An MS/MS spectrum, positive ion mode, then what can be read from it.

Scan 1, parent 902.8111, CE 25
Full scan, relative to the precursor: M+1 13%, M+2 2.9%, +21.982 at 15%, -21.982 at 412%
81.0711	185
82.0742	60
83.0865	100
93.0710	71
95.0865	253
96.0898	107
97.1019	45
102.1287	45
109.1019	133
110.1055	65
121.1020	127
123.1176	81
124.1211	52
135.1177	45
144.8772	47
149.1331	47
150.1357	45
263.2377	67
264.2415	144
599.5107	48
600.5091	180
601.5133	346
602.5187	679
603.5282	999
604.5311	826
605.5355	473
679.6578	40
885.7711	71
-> Composition C57H106NO6+; not identified further. What was isolated is the M+2 isotope of that ion. Elutes at 16.5 min.

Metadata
Source: Mus musculus
MS platform: Thermo Q Exactive Plus Orbitrap
Genotype: wild type
Method: positive mode, reversed phase C18
Material: liver
Time: 16 weeks
Treatment: normal diet
Sample: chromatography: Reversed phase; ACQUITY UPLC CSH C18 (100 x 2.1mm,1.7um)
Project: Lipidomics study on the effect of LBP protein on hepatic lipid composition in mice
